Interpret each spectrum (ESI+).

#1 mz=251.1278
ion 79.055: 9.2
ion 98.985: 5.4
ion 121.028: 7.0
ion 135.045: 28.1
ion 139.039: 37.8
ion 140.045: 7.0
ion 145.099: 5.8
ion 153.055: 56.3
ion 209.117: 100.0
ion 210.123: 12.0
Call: C14H19O4+; most likely C14H18O4 as [M+H]+. No structure assigned. Confidence 0.78. Observed at 5.5 min.
Peaks: 79.055 C6H7+ (C8H12O4 lost); 121.028 C7H5O2+ (C7H14O2 lost); 135.045 C8H7O2+ (C6H12O2 lost); 139.039 C7H7O3+ (C7H12O lost); 153.055 C8H9O3+ (C6H10O lost); 209.117 C12H17O3+ (C2H2O lost)

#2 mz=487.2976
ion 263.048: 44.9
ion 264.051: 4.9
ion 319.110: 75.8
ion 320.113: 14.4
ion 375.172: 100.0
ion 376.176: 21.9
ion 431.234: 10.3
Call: [M+H]+ of C29H43O4P; best candidate, uncertain: CC(C)(C)c1cc2c(c(C(C)(C)C)c1)OP(=O)(O)Oc1c(cc(C(C)(C)C)cc1C(C)(C)C)C2. Confidence 0.53. Observed at 7.6 min.
Peaks: 319.110 C17H20O4P+ (C12H24 lost); 375.172 C21H28O4P+ (C8H16 lost); 431.234 C25H36O4P+ (C4H8 lost)
Ranked candidates for C29H43O4P [M+H]+: CC(C)(C)c1cc2c(c(C(C)(C)C)c1)OP(=O)(O)Oc1c(cc(C(C)(C)C)cc1C(C)(C)C)C2, p=53%; CC(C)(C)c1ccc2c(C(C)(C)C)c1Cc1c(C(C)(C)C)ccc(c1C(C)(C)C)OP(=O)(O)O2, p=4%; COP1(=O)Oc2c(cc(C(C)(C)C)cc2C(C)(C)C)-c2cc(C(C)(C)C)cc(C(C)(C)C)c2O1, p=4%; CC(C)(C)c1cc2c(c(C(C)(C)C)c1)Cc1c(cc(C(C)(C)C)cc1C(C)(C)C)OP(=O)(O)O2, p=4%; none of these, p=35%

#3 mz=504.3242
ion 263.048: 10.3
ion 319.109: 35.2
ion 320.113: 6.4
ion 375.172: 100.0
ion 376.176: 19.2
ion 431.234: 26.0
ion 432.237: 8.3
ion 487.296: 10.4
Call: [M+NH4]+ of C29H43O4P; best candidate, uncertain: CC(C)(C)c1cc2c(c(C(C)(C)C)c1)OP(=O)(O)Oc1c(cc(C(C)(C)C)cc1C(C)(C)C)C2. Confidence 0.61. Observed at 7.7 min.
Peaks: 319.109 C17H20O4P+ (C12H27N lost); 375.172 C21H28O4P+ (C8H19N lost); 431.234 C25H36O4P+ (C4H11N lost); 487.296 C29H44O4P+ (NH3 lost)
Ranked candidates for C29H43O4P [M+NH4]+: CC(C)(C)c1cc2c(c(C(C)(C)C)c1)OP(=O)(O)Oc1c(cc(C(C)(C)C)cc1C(C)(C)C)C2, p=61%; none of these, p=39%

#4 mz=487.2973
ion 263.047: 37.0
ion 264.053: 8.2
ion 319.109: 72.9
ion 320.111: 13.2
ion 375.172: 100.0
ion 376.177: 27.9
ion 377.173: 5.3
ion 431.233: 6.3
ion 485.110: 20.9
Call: [M+H]+ of C29H43O4P; best candidate, uncertain: CC(C)(C)c1cc2c(c(C(C)(C)C)c1)OP(=O)(O)Oc1c(cc(C(C)(C)C)cc1C(C)(C)C)C2. Confidence 0.58. Observed at 7.8 min.
Peaks: 263.047 C13H12O4P+; 319.109 C17H20O4P+ (C12H24 lost); 375.172 C21H28O4P+ (C8H16 lost); 431.233 C25H36O4P+ (C4H8 lost)
Ranked candidates for C29H43O4P [M+H]+: CC(C)(C)c1cc2c(c(C(C)(C)C)c1)OP(=O)(O)Oc1c(cc(C(C)(C)C)cc1C(C)(C)C)C2, p=58%; none of these, p=42%

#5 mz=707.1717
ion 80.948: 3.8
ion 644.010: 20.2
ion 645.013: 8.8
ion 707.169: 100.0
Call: Reads as siloxane background ion. A better scan would help confirm this. Confidence 0.92. Observed at 9.5 min.

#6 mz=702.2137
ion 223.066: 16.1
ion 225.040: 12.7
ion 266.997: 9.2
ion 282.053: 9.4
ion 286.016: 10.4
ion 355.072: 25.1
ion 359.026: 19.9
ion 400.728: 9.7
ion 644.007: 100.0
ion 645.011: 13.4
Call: Reads as siloxane background ion. A better scan would help confirm this. Confidence 0.93. Observed at 9.6 min.

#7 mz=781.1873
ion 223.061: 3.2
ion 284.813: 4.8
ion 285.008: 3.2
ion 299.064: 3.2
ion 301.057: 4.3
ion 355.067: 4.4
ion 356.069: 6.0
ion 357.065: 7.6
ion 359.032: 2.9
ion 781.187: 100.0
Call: Reads as siloxane background ion. Confidence 0.95. Observed at 10.1 min.

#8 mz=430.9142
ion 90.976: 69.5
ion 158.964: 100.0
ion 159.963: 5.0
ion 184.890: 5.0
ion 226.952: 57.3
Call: Probably not a sample metabolite as such: salt cluster ion, C6H6O12Na7+. Confidence 0.84. Observed at 12.1 min.

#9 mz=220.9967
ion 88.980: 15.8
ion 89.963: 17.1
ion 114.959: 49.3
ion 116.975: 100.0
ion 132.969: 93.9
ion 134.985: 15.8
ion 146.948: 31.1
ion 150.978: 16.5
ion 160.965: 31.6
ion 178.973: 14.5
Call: Reads as inorganic or metal-containing ion. Confidence 0.80. Observed at 12.3 min.

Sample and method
Species: Homo sapiens
Mass spectrometer: maXis
Study design: Pregnant participants took a probiotic supplement intended to promote a vaginal microbiome associated with lower risk of spontaneous preterm birth. Vaginal swabs, rectal swabs and urine were collected before and after supplementation and profiled by untargeted LC-MS/MS.
Clinical group: pregnant
Treatment: before probiotic supplement
Material: urine
Method: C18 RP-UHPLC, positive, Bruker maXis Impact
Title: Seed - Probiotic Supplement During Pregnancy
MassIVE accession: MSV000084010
